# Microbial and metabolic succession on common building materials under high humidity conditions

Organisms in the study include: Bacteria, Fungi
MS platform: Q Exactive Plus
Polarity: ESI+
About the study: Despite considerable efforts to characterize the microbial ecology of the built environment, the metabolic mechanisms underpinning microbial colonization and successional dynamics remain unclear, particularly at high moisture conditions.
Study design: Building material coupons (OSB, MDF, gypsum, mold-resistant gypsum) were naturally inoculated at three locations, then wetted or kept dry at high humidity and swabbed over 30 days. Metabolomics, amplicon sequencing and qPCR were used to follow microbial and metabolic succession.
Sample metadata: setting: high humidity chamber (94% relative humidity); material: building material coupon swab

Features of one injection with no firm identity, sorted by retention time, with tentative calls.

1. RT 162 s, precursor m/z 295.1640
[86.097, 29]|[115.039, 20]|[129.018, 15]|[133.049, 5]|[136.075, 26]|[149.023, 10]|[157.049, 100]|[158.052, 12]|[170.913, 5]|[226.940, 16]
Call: Best ion formula, uncertain: C15H23N2O4+. (p = 0.57).
Annotated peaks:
  157.049 C7H9O4+
  149.023 C8H5O3+
  136.075 C8H10NO+
  133.049 C5H9O4+
  129.018 C5H5O4+
  115.039 C5H7O3+
  86.097 C5H12N+
Chance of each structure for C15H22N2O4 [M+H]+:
  H-Tyr-Ile-OH, CCC(C)C(NC(=O)C(N)Cc1ccc(O)cc1)C(=O)O, p=0.10
  H-Tyr-Leu-OH, CC(C)CC(NC(=O)C(N)Cc1ccc(O)cc1)C(=O)O, p=0.09
  none of these, p=0.81

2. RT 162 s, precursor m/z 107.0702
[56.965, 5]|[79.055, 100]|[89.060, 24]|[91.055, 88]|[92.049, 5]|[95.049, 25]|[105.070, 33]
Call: Composition C4H11O3+; not identified further. A better scan would help confirm this. Some main peaks are unassigned, so the spectrum may be mixed.

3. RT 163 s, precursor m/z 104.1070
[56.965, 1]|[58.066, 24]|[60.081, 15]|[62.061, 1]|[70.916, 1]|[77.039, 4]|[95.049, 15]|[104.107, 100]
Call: [M]+ of C5H14NO, probably Choline, C[N+](C)(C)CCO. Likely class: Organonitrogen compounds. (p = 0.72).
Annotated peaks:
  104.107 C5H14NO+ precursor
  62.061 C2H8NO+ loss of C3H6
  60.081 C3H10N+ protonated trimethylamine
  58.066 C3H8N+ dimethyliminium
Chance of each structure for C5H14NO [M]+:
  Choline, C[N+](C)(C)CCO, p=0.72
  none of these, p=0.28

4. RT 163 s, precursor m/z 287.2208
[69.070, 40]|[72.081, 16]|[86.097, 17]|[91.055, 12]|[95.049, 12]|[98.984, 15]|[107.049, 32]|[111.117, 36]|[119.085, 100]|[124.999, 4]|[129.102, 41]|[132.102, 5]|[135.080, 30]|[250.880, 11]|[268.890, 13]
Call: Low-mass fragments fit 111.117 C8H15+, 86.097 C5H12N+, 72.081 C4H10N+, 69.070 C5H9+. Often a marker: 86.097 (leucine or isoleucine immonium); isomers are possible. No confident formula. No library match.

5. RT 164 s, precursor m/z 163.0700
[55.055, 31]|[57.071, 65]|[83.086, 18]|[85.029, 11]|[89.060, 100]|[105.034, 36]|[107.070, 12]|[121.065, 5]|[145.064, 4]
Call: Low-mass fragments fit 107.070 C4H11O3+, 89.060 C4H9O2+, 85.029 C4H5O2+. Often a marker: 89.060 (polyethylene glycol unit); isomers are possible. No confident formula. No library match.

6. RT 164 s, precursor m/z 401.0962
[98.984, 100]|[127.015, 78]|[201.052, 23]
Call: Best ion formula, uncertain: C10H27O12P2+. (p = 0.81).
Annotated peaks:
  201.052 C5H14O6P+
  127.015 C2H8O4P+
  98.984 H4O4P+
Chance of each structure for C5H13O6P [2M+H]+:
  2,3-dihydroxypropyl ethyl hydrogen phosphate, CCOP(=O)(O)OCC(O)CO, p=0.30
  1,3-dihydroxypropan-2-yl ethyl hydrogen phosphate, CCOP(=O)(O)OC(CO)CO, p=0.19
  none of these, p=0.51

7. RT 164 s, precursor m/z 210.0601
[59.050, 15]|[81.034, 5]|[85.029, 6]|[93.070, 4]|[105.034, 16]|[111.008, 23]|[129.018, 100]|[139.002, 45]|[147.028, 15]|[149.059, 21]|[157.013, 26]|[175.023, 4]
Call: [M+NH4]+ of C6H8O7, probably Citric acid, O=C(O)CC(O)(CC(=O)O)C(=O)O. Likely class: Carboxylic acids and derivatives. (p = 0.83).
Annotated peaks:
  175.023 C6H7O6+ loss of H2O + NH3
  157.013 C6H5O5+ loss of 2 H2O + NH3
  147.028 C5H7O5+ loss of CH5NO2
  129.018 C5H5O4+ loss of CH7NO3
  111.008 C5H3O3+ loss of CH9NO4
  85.029 C4H5O2+
  81.034 C5H5O+
  59.050 C3H7O+
Chance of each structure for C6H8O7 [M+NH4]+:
  Citric acid, O=C(O)CC(O)(CC(=O)O)C(=O)O, p=0.83
  none of these, p=0.17

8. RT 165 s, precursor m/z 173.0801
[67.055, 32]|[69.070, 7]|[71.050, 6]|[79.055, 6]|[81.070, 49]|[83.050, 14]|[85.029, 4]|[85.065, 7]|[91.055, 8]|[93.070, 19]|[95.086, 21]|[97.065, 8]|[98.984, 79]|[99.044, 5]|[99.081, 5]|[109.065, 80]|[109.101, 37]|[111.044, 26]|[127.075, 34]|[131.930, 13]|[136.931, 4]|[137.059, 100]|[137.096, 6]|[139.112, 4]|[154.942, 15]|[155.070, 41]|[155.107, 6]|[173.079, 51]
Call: Losses from the precursor: H2O to 155.070, 2 H2O to 137.059, CH2O2 to 127.075, CH2O2 + H2O to 109.065. Low-mass fragments fit 127.075 C7H11O2+, 111.044 C6H7O2+, 109.065 C7H9O+, 97.065 C6H9O+, 95.086 C7H11+, 93.070 C7H9+, 85.065 C5H9O+, 83.050 C5H7O+, 81.070 C6H9+, 79.055 C6H7+, 71.050 C4H7O+, 69.070 C5H9+, 67.055 C5H7+. No confident formula. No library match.

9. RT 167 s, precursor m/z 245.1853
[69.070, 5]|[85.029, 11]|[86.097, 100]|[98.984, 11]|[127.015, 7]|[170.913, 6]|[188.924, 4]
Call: Tentatively Leucylleucine, CC(C)CC(N)C(=O)NC(CC(C)C)C(=O)O or a related isomer (C12H24N2O3, [M+H]+). Likely class: Carboxylic acids and derivatives. (p = 0.54).
Annotated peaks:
  86.097 C5H12N+
  85.029 C4H5O2+
  69.070 C5H9+
Chance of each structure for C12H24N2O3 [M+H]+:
  Leucylleucine, CC(C)CC(N)C(=O)NC(CC(C)C)C(=O)O, p=0.54
  H-Leu-Ile-OH, CCC(C)C(NC(=O)C(N)CC(C)C)C(=O)O, p=0.05
  H-Ile-Leu-OH, CCC(C)C(N)C(=O)NC(CC(C)C)C(=O)O, p=0.04
  Isoleucylisoleucine, CCC(C)C(N)C(=O)NC(C(=O)O)C(C)CC, p=0.03
  none of these, p=0.34

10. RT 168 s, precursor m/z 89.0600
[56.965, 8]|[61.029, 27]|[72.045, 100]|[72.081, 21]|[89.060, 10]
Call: Losses from the precursor: C2H4 to 61.029. Low-mass fragments fit 61.029 C2H5O2+. No confident formula. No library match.

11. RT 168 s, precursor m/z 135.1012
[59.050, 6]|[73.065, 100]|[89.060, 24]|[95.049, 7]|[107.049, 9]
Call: [M+H]+ of C6H14O3, probably 2-(2-Ethoxyethoxy)ethanol, CCOCCOCCO. Likely class: Organooxygen compounds. (p = 0.80).
Annotated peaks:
  89.060 C4H9O2+ loss of C2H6O
  73.065 C4H9O+ loss of C2H6O2
  59.050 C3H7O+ loss of C3H8O2
Chance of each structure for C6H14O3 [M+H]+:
  2-(2-Ethoxyethoxy)ethanol, CCOCCOCCO, p=0.80
  none of these, p=0.20

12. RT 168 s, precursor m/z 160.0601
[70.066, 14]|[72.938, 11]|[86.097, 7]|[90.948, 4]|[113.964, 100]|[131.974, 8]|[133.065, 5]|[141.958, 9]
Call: Best ion formula, uncertain: C6H10NO4+. The call may need more than this one scan. Some main peaks are unassigned, so the spectrum may be mixed.

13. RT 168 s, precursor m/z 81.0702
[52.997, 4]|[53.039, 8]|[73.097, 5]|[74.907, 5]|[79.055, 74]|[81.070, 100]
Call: Losses from the precursor: C2H4 to 53.039. Low-mass fragments fit 79.055 C6H7+, 53.039 C4H5+. No confident formula. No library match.

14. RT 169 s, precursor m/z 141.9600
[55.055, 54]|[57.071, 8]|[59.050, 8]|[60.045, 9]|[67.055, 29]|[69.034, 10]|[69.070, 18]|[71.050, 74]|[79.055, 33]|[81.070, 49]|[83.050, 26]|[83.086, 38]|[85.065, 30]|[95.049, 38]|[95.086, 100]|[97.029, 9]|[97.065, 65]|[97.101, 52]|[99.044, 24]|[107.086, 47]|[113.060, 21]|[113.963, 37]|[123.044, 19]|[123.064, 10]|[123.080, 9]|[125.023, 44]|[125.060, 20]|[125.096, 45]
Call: No confident formula. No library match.

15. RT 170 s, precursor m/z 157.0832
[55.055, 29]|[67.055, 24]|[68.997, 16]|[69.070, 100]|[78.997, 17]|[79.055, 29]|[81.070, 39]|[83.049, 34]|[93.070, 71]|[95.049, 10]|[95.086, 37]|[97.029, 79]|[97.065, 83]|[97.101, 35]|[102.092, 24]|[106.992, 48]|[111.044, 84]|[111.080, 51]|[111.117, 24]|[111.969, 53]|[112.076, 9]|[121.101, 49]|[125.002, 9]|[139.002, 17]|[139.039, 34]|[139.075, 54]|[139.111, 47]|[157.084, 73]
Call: Best ion formula, uncertain: C6H14NaO3+. A better scan would help confirm this. Some main peaks are unassigned, so the spectrum may be mixed.

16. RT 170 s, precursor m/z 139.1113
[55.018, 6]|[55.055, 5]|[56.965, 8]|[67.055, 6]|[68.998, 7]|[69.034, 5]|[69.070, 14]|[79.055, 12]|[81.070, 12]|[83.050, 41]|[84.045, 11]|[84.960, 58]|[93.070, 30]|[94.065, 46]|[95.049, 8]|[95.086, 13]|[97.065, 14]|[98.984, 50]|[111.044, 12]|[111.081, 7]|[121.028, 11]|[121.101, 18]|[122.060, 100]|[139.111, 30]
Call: Composition C9H15O+; not identified further. Some main peaks are unassigned, so the spectrum may be mixed.

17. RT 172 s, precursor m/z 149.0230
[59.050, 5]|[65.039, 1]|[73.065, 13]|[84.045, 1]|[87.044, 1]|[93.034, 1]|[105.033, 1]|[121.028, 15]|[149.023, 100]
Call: Composition C8H5O3+; not identified further.

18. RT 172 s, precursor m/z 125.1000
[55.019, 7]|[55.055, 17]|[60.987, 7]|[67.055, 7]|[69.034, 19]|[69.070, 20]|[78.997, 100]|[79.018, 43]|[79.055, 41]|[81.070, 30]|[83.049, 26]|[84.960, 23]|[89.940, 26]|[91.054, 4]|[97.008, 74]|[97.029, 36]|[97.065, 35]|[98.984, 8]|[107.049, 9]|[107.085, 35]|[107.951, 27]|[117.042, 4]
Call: No confident formula. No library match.

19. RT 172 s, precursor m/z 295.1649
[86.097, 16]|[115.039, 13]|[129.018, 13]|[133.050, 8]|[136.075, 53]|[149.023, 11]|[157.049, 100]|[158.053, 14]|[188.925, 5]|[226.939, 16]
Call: Best ion formula, uncertain: C15H23N2O4+. (p = 0.57).
Annotated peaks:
  157.049 C7H9O4+
  149.023 C8H5O3+
  136.075 C8H10NO+
  133.050 C5H9O4+
  129.018 C5H5O4+
  115.039 C5H7O3+
  86.097 C5H12N+
Chance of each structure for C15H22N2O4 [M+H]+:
  H-Tyr-Ile-OH, CCC(C)C(NC(=O)C(N)Cc1ccc(O)cc1)C(=O)O, p=0.10
  H-Tyr-Leu-OH, CC(C)CC(NC(=O)C(N)Cc1ccc(O)cc1)C(=O)O, p=0.09
  none of these, p=0.81
